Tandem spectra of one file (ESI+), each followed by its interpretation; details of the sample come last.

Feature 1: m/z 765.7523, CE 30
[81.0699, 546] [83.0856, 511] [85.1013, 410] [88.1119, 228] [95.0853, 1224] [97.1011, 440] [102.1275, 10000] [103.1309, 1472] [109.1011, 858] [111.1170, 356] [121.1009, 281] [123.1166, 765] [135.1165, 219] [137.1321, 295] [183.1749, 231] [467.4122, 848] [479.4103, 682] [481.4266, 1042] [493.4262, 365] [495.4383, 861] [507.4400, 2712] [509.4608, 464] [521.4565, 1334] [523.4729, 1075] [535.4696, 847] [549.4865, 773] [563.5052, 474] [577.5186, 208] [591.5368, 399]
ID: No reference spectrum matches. No confident formula. By mass alone: 123.1166 C9H15+, 109.1011 C8H13+, 102.1275 C6H16N+, 95.0853 C7H11+, 83.0856 C6H11+, 81.0699 C6H9+. Observed at 20.3 min.

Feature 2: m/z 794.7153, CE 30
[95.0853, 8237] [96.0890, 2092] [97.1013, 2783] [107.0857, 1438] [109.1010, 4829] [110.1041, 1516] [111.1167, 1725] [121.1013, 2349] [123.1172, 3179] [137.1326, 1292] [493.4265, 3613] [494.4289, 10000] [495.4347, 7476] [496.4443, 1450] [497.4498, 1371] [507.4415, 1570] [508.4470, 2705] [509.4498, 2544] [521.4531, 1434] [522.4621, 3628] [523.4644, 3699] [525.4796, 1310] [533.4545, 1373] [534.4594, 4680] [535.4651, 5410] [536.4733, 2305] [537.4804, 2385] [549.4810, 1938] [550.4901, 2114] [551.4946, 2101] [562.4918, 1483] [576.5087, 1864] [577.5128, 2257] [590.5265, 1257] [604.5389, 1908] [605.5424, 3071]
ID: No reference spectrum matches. No confident formula. By mass alone: 137.1326 C10H17+, 121.1013 C9H13+, 111.1167 C8H15+, 109.1010 C8H13+, 107.0857 C8H11+, 97.1013 C7H13+, 95.0853 C7H11+. Observed at 20.3 min.

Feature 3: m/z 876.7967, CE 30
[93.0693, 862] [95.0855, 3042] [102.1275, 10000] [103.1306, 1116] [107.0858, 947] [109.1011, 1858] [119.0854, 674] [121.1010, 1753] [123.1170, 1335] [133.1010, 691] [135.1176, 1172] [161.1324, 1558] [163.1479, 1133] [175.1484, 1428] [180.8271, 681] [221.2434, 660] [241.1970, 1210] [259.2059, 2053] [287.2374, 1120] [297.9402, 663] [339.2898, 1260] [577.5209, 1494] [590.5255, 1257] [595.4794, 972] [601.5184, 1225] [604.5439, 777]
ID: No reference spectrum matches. No confident formula. By mass alone: 163.1479 C12H19+, 161.1324 C12H17+, 133.1010 C10H13+, 123.1170 C9H15+, 121.1010 C9H13+, 119.0854 C9H11+, 109.1011 C8H13+, 102.1275 C6H16N+, 95.0855 C7H11+, 93.0693 C7H9+. Observed at 20.3 min.

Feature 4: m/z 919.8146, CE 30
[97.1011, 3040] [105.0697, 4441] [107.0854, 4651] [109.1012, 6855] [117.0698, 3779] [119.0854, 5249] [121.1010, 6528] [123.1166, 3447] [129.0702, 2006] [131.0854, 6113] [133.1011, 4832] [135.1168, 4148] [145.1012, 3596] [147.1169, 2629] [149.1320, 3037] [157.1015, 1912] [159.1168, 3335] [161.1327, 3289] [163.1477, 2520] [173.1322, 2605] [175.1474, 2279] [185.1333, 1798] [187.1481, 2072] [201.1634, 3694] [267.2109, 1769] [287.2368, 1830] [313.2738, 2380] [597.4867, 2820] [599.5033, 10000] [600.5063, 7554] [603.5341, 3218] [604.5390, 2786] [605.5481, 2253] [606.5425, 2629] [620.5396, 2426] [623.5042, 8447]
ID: The ion is C57H108NO7+. Class: Glycerolipids. The selected precursor is its M+1 isotope peak. Estimated probability 0.96. The spectrum may be mixed. Observed at 20.3 min.

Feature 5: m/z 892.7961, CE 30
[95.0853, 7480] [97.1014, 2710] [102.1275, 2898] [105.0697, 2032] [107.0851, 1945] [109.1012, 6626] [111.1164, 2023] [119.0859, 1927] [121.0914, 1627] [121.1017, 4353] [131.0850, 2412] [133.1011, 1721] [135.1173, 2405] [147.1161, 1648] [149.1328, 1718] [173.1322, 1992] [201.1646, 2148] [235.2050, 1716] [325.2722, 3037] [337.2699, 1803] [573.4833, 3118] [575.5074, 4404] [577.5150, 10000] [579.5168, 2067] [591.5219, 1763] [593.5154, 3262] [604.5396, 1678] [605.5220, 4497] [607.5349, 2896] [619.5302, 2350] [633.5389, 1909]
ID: The ion is C55H106NO7+. Estimated probability 0.94. Observed at 20.4 min.
Fragment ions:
  m/z 95.0853 C7H11+
  m/z 97.1014 C7H13+
  m/z 105.0697 C8H9+
  m/z 107.0851 C8H11+
  m/z 109.1012 C8H13+
  m/z 111.1164 C8H15+
  m/z 119.0859 C9H11+
  m/z 121.1017 C9H13+
  m/z 131.0850 C10H11+
  m/z 133.1011 C10H13+
  m/z 135.1173 C10H15+
  m/z 147.1161 C11H15+
  m/z 149.1328 C11H17+
  m/z 173.1322 C13H17+
  m/z 235.2050 C16H27O+
  m/z 591.5219 C37H69NO4+•
  m/z 619.5302 C39H71O5+

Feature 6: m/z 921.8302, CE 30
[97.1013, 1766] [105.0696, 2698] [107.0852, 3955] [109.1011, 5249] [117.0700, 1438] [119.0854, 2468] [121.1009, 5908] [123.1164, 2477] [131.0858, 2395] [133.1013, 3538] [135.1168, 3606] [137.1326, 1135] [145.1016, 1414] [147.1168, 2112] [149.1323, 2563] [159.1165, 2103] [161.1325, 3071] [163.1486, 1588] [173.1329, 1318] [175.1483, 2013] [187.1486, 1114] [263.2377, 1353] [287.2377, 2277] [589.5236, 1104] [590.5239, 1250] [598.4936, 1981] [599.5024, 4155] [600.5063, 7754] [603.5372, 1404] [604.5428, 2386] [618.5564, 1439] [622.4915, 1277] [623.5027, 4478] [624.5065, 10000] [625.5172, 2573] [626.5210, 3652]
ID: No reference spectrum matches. No confident formula. By mass alone: 161.1325 C12H17+, 159.1165 C12H15+, 149.1323 C11H17+, 147.1168 C11H15+, 137.1326 C10H17+, 135.1168 C10H15+, 133.1013 C10H13+, 131.0858 C10H11+, 123.1164 C9H15+, 121.1009 C9H13+, 119.0854 C9H11+, 117.0700 C9H9+, 109.1011 C8H13+, 107.0852 C8H11+, 105.0696 C8H9+, 97.1013 C7H13+. The spectrum may be mixed. Observed at 20.3 min.

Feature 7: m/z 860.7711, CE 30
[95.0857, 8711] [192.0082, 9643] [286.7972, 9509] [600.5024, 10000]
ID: Best ion formula, uncertain: C54H102NO6+. This scan alone may not settle the call. Observed at 20.4 min.

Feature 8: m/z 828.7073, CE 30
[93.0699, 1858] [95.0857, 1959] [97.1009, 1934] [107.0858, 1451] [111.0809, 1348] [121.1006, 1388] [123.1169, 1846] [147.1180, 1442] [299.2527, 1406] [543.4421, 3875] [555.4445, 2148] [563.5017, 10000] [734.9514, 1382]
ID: Best ion formula, uncertain: C52H94NO6+. Observed at 20.4 min.
Fragment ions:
  m/z 93.0699 C7H9+
  m/z 95.0857 C7H11+
  m/z 97.1009 C7H13+
  m/z 107.0858 C8H11+
  m/z 111.0809 C7H11O+
  m/z 121.1006 C9H13+
  m/z 123.1169 C9H15+
  m/z 563.5017 C36H67O4+

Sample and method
Sample origin: Caenorhabditis elegans
Mass spectrometer: Thermo Orbitrap ID-X Tribrid
Medium: NGM plates with OP50, 51 mM NaCl
Time: day 1 adult
Genotype: wild type
Method: positive mode lipidomics, C18
Material: whole worms (day 1 adults)
Run details: sample source: C.Elegans tissue
Project: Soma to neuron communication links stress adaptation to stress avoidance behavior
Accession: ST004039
